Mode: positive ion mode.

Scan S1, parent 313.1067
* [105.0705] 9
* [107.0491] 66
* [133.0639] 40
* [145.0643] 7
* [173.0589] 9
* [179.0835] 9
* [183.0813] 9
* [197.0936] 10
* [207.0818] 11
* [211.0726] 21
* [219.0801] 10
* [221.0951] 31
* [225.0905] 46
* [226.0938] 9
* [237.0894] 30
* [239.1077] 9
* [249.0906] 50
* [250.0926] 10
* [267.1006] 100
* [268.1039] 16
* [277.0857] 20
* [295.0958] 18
Likely formula C18H16O5 ([M+H]+, ion C18H17O5+). Confidence 0.86. Retention time: 255 s.
Peak assignments: 105.0705 C8H9+ | 107.0491 C7H7O+ | 133.0639 C9H9O+ | 145.0643 C10H9O+ | 173.0589 C11H9O2+ | 219.0801 C16H11O+ | 221.0951 C16H13O+ | 225.0905 C15H13O2+ | 237.0894 C16H13O2+ | 249.0906 C17H13O2+ | 267.1006 C17H15O3+ | 277.0857 C18H13O3+ | 295.0958 C18H15O4+

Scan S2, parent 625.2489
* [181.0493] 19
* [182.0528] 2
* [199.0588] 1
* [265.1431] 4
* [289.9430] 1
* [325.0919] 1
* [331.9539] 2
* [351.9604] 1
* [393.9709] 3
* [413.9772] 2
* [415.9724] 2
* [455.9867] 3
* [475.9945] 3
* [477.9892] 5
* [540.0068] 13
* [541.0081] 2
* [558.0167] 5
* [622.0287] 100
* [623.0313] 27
Tentative composition C30H41O14+. Some main peaks are unassigned, so the spectrum may be mixed. Retention time: 261 s.

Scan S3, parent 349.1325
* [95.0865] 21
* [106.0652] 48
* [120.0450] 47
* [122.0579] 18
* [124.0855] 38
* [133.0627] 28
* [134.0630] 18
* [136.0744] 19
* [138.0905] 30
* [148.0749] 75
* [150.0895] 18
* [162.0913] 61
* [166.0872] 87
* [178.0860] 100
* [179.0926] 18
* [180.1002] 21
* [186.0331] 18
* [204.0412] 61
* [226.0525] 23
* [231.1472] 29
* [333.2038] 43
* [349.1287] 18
Likely formula C16H20N4O3S ([M+H]+, ion C16H21N4O3S+). A better scan would help confirm this. Confidence 0.93. Retention time: 263 s.
Peak assignments: 106.0652 C7H8N+ | 120.0450 C7H6NO+ | 122.0579 C5H6N4+• | 133.0627 C7H7N3+• | 134.0630 C5H12NOS+ | 136.0744 C6H8N4+• | 138.0905 C8H12NO+ | 148.0749 C9H10NO+ | 150.0895 C7H10N4+• | 162.0913 C10H12NO+ | 178.0860 C10H12NO2+ | 179.0926 C8H11N4O+ | 180.1002 C8H12N4O+• | 226.0525 C10H12NO3S+ | 349.1287 C16H21N4O3S+ (precursor)

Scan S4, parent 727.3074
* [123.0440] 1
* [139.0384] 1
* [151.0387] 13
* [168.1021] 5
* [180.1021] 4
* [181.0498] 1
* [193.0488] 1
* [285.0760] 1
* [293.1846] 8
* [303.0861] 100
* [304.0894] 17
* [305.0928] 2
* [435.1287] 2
Tentative formulas, best first: C37H47N2O13+ (score 0.09, explains 100%). Retention time: 266 s.

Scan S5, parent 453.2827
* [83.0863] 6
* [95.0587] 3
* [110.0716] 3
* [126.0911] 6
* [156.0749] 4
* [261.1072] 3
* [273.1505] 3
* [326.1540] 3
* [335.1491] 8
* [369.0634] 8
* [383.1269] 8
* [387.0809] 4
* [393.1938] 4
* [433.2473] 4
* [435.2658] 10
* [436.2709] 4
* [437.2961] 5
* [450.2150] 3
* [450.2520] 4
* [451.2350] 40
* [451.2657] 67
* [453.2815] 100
Low-mass fragments fit 126.0911 C7H12NO+, 83.0863 C6H11+. Retention time: 282 s.

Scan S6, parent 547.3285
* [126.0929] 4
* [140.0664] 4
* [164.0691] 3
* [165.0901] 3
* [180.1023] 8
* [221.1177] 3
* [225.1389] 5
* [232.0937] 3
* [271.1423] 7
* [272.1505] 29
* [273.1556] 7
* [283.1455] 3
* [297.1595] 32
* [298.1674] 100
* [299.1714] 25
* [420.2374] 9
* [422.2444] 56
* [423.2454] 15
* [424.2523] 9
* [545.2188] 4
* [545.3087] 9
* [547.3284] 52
Tentative composition C32H43N4O4+. A better scan would help confirm this. Confidence 0.67. Retention time: 295 s.
Peak assignments: 180.1023 C10H14NO2+ | 225.1389 C15H17N2+ | 271.1423 C16H19N2O2+ | 272.1505 C16H20N2O2+• | 297.1595 C18H21N2O2+ | 298.1674 C18H22N2O2+• | 422.2444 C25H32N3O3+ | 547.3284 C32H43N4O4+ (precursor)

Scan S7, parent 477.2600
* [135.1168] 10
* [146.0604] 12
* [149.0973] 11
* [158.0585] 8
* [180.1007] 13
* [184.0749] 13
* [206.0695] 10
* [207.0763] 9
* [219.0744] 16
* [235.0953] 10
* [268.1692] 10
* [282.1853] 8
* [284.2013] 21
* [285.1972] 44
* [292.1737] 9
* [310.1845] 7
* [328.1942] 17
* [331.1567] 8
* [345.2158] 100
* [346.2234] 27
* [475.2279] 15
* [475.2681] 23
Low-mass fragments fit 135.1168 C10H15+. Retention time: 305 s.

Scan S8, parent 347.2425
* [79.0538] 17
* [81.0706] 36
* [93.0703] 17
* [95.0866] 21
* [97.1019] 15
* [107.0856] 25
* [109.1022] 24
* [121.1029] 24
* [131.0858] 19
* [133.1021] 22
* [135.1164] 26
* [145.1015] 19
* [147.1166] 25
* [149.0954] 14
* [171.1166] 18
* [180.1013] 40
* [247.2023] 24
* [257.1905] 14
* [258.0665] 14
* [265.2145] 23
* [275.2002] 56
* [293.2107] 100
Likely formula C18H34O6 ([M+H]+, ion C18H35O6+). Confidence 0.96. Retention time: 307 s.
Peak assignments: 79.0538 C6H7+ | 81.0706 C6H9+ | 93.0703 C7H9+ | 97.1019 C7H13+ | 107.0856 C8H11+ | 131.0858 C10H11+ | 135.1164 C10H15+ | 145.1015 C11H13+ | 147.1166 C11H15+ | 149.0954 C10H13O+ | 171.1166 C13H15+ | 257.1905 C18H25O+ | 265.2145 C17H29O2+ | 275.2002 C18H27O2+ | 293.2107 C18H29O3+
Ranked candidates for C18H34O6 [M+H]+: Phloionic acid, O=C(O)CCCCCCCC(O)C(O)CCCCCCCC(=O)O, p=30% | something else, p=70%

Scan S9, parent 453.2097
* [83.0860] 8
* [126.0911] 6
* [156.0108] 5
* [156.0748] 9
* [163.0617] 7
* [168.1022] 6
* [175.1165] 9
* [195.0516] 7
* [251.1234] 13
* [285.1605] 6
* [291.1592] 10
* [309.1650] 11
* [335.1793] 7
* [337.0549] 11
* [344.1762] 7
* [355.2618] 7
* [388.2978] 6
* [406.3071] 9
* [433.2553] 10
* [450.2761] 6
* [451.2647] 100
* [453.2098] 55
Low-mass fragments fit 168.1022 C9H14NO2+, 83.0860 C6H11+. Retention time: 314 s.

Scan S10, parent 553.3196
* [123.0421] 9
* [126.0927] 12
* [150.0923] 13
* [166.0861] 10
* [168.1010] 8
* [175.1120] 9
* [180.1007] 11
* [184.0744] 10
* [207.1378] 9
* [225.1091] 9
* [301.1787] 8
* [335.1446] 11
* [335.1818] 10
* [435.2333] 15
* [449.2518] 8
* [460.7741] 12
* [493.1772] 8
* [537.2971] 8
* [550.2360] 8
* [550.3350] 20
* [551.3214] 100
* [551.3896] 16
Unknown. Retention time: 322 s.

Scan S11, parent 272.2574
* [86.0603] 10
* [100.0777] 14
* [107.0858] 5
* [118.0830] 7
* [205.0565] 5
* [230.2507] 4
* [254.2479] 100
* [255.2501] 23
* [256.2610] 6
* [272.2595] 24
Tentative formulas, best first: C16H34NO2+ (score 0.94, explains 46%). If right, neutral C16H33NO2, [M+H]+. If C16H34NO2+: fragments: 254.2479 C16H32NO+, 107.0858 C8H11+, 86.0603 C4H8NO+. Neutral losses: H2O to 254.2479. Retention time: 356 s.

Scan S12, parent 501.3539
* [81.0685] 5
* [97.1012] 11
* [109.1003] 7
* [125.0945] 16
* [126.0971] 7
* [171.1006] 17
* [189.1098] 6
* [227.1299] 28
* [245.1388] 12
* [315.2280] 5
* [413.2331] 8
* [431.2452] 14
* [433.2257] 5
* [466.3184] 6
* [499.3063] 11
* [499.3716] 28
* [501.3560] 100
Neutral losses: H2O + NH3 to 466.3184. Low-mass fragments fit 109.1003 C8H13+, 97.1012 C7H13+. Retention time: 438 s.

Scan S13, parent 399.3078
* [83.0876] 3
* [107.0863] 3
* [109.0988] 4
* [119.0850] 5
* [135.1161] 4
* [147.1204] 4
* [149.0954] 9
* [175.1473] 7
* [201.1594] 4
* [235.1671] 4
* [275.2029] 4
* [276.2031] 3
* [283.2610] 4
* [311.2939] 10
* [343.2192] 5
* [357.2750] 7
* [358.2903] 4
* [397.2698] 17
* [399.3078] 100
Low-mass fragments fit 135.1161 C10H15+, 119.0850 C9H11+. Retention time: 480 s.

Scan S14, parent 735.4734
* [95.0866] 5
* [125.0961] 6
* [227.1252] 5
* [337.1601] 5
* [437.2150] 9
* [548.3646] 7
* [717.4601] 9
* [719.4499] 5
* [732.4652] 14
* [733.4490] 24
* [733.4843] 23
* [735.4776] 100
Neutral losses: H2O to 717.4601. Low-mass fragments fit 125.0961 C8H13O+. Retention time: 510 s.

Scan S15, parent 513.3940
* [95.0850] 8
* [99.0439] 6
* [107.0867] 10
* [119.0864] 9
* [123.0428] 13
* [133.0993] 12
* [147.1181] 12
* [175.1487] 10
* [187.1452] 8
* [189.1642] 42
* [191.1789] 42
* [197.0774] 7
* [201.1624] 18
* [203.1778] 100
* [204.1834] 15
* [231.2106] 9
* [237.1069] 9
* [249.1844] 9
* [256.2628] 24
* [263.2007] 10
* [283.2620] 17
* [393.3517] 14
Low-mass fragments fit 99.0439 C5H7O2+, 95.0850 C7H11+. Retention time: 565 s.

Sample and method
Organism or sample type: Homo sapiens
Acquired on: maXis
Preparation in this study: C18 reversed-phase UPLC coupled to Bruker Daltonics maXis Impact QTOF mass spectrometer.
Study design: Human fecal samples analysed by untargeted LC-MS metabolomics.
Material: feces
Method: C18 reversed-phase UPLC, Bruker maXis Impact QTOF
Study: ONR - Human- QTOF
Repository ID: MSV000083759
